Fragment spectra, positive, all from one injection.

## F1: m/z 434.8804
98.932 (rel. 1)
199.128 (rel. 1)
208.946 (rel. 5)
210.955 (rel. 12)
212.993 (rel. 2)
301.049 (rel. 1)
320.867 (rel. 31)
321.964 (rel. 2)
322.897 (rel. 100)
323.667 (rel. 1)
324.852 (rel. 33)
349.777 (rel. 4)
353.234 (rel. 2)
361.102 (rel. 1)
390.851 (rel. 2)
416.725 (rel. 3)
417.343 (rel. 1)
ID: Likely inorganic or metal-containing ion. This scan alone may not settle the call. Estimated probability 0.78. Elutes at 43 s.

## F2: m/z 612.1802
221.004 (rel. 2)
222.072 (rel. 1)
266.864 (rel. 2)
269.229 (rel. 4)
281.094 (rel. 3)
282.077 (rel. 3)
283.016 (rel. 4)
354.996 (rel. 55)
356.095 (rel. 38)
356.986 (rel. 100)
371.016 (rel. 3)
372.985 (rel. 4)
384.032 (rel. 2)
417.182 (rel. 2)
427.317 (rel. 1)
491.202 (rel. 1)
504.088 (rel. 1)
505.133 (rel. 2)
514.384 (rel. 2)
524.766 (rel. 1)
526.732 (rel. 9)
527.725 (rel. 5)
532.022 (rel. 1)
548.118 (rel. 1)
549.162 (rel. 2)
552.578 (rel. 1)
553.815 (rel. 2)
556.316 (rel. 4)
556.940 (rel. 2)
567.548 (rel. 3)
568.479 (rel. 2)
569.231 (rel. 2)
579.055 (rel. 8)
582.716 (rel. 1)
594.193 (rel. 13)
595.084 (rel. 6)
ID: Likely siloxane background ion. This scan alone may not settle the call. Estimated probability 0.93. Elutes at 47 s.

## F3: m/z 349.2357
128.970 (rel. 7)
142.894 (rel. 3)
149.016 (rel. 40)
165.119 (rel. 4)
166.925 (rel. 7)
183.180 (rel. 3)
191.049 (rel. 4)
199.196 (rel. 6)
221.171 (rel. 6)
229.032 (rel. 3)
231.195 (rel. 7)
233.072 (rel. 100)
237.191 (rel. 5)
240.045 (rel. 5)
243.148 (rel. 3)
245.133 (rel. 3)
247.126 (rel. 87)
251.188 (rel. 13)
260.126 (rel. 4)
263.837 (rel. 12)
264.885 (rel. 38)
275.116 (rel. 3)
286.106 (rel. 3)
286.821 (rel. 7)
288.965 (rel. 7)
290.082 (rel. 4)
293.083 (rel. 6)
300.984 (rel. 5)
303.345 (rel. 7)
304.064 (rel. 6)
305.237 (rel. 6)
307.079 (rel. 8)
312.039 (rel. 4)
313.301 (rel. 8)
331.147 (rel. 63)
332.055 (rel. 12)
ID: Ion formula probably C21H33O4+. This scan alone may not settle the call. Some main peaks are unassigned, so the spectrum may be mixed. Elutes at 54 s.

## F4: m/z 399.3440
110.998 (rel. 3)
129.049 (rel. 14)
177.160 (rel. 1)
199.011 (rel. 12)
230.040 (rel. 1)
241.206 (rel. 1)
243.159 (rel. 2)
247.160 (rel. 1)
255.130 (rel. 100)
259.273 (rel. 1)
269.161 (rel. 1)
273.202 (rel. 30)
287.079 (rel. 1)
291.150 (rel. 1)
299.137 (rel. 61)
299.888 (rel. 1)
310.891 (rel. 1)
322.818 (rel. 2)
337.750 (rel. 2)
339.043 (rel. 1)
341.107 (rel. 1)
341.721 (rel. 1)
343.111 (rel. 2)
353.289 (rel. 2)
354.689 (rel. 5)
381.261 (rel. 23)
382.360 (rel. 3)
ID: Ion formula probably C24H47O4+. This scan alone may not settle the call. Some main peaks are unassigned, so the spectrum may be mixed. Elutes at 55 s.

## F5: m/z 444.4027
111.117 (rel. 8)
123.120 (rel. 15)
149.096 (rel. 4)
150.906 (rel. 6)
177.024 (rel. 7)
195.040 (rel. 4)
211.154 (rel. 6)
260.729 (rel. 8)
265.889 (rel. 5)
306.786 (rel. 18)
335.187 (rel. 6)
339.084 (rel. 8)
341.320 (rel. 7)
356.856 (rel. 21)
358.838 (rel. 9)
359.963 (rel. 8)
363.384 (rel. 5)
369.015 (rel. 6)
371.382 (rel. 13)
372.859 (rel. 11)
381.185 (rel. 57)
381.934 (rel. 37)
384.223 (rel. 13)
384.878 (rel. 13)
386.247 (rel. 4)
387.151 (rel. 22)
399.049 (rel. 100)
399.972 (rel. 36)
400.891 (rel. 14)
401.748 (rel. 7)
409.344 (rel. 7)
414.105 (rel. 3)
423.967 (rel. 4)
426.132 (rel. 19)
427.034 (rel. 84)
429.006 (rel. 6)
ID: Ion formula probably C26H54NO4+. Some main peaks are unassigned, so the spectrum may be mixed. Elutes at 56 s.

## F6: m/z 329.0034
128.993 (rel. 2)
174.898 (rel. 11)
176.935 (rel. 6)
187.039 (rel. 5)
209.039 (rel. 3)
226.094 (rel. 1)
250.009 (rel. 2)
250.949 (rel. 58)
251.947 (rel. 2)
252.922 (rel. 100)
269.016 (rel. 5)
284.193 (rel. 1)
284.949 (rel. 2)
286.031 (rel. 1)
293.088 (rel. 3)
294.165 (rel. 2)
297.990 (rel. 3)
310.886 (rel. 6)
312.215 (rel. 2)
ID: Likely inorganic or metal-containing ion. This scan alone may not settle the call. Estimated probability 0.78. Elutes at 64 s.

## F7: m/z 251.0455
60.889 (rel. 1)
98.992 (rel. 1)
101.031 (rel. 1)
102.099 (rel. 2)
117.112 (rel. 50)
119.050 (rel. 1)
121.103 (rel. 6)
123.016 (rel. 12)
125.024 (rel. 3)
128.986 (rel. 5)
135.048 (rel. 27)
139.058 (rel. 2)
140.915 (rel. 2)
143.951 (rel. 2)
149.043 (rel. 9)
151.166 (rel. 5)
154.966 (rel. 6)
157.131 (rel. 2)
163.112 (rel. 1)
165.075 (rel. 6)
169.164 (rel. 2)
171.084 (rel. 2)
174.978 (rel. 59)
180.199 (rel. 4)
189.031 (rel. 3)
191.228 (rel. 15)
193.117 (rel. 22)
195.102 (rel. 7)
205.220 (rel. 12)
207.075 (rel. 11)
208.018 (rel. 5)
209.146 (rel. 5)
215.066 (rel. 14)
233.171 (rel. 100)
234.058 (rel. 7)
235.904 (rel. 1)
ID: Likely inorganic or metal-containing ion. This scan alone may not settle the call. Estimated probability 0.78. Elutes at 66 s.

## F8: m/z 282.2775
95.085 (rel. 10) C7H11+
97.065 (rel. 4) C6H9O+
97.101 (rel. 15) C7H13+
100.075 (rel. 6) C5H10NO+
107.085 (rel. 4) C8H11+
109.101 (rel. 9) C8H13+
111.080 (rel. 6) C7H11O+
111.117 (rel. 11) C8H15+
114.091 (rel. 12) C6H12NO+
121.101 (rel. 9) C9H13+
123.116 (rel. 6) C9H15+
125.096 (rel. 6) C8H13O+
125.132 (rel. 3) C9H17+
128.107 (rel. 10) C7H14NO+
135.116 (rel. 14) C10H15+
137.132 (rel. 4) C10H17+
139.111 (rel. 5) C9H15O+
142.122 (rel. 7) C8H16NO+
149.132 (rel. 12) C11H17+
151.147 (rel. 3) C11H19+
153.127 (rel. 4) C10H17O+
156.138 (rel. 6) C9H18NO+
163.148 (rel. 8)
165.163 (rel. 3) C12H21+
167.142 (rel. 3) C11H19O+
170.153 (rel. 4) C10H20NO+
177.163 (rel. 6)
181.158 (rel. 2) C12H21O+
184.169 (rel. 4) C11H22NO+ (C7H14 lost)
191.179 (rel. 4)
198.184 (rel. 3) C12H24NO+ (C6H12 lost)
212.200 (rel. 4) C13H26NO+ (C5H10 lost)
226.216 (rel. 4) C14H28NO+ (C4H8 lost)
247.241 (rel. 37) C18H31+ (H2O + NH3 lost)
265.252 (rel. 32) C18H33O+ (NH3 lost)
282.278 (rel. 100) precursor
ID: A weak lead: FA 18:1 amide, C18H35NO, [M+H]+. Estimated probability 0.50. Elutes at 71 s.

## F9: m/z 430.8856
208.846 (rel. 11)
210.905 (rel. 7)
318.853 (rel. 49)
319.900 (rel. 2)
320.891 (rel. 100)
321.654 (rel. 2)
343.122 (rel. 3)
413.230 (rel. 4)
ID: Likely inorganic or metal-containing ion. This scan alone may not settle the call. Estimated probability 0.77. Elutes at 75 s.

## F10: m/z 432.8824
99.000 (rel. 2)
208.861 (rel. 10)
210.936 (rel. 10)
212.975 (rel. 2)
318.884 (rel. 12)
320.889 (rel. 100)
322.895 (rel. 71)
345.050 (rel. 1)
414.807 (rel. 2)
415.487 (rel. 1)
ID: Likely inorganic or metal-containing ion. This scan alone may not settle the call. Estimated probability 0.78. Elutes at 76 s.

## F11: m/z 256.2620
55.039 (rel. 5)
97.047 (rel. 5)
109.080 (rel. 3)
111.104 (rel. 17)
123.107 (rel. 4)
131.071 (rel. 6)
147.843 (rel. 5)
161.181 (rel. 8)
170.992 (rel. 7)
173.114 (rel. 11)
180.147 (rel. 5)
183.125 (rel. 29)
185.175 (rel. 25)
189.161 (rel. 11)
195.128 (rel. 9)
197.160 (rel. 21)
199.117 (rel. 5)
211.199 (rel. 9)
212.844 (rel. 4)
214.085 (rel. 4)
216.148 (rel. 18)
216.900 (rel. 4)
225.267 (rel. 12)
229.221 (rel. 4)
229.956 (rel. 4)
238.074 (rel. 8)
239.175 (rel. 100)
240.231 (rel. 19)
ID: Ion formula probably C16H34NO+. Some main peaks are unassigned, so the spectrum may be mixed. Elutes at 77 s.

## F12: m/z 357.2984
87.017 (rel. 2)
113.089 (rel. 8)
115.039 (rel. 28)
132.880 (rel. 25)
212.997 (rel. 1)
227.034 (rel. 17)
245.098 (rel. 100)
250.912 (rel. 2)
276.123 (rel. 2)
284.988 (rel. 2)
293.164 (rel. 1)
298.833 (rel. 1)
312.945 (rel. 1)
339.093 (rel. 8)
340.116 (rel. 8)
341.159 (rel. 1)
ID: Ion formula probably C21H41O4+. This scan alone may not settle the call. Some main peaks are unassigned, so the spectrum may be mixed. Elutes at 80 s.

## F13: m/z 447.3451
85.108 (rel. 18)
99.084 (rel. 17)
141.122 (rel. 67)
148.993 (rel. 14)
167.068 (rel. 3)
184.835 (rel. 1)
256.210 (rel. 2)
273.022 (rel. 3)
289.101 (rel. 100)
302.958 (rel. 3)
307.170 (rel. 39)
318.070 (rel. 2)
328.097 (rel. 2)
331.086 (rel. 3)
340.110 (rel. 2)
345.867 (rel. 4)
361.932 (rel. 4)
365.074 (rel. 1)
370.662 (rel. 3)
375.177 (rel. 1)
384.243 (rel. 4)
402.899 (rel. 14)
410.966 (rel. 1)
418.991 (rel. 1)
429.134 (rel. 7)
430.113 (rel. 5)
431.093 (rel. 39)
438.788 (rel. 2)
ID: Ion formula probably C28H47O4+. This scan alone may not settle the call. Some main peaks are unassigned, so the spectrum may be mixed. Elutes at 81 s.

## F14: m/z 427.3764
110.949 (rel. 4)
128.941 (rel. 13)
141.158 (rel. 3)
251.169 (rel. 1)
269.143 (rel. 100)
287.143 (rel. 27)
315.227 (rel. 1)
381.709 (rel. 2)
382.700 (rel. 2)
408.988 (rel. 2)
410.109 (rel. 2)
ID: Composition C26H51O4+; not identified further. This scan alone may not settle the call. Some main peaks are unassigned, so the spectrum may be mixed. Elutes at 83 s.

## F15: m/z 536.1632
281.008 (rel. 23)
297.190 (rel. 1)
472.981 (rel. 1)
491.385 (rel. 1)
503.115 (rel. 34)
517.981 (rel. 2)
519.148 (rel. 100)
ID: Likely siloxane background ion. This scan alone may not settle the call. Estimated probability 0.93. Elutes at 91 s.

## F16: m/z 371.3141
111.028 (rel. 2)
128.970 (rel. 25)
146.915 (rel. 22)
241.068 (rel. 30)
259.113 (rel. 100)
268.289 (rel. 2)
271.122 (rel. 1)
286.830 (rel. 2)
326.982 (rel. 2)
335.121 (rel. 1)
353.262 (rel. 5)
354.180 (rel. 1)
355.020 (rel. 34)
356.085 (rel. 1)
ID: Composition C22H43O4+; not identified further. This scan alone may not settle the call. Some main peaks are unassigned, so the spectrum may be mixed. Elutes at 92 s.

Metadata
Source: Mus musculus
Acquired on: LTQ Orbitrap Velos
Treatment: West Nile virus E218A mutant
Material: brain cortex
Extract: MPLEx chloroform/methanol, lipid phase
Method: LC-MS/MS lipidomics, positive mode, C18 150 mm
Strain: C57BL/6J
Time: 1 days
Dataset: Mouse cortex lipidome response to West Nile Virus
Tags: omics, lipidomics, WNV
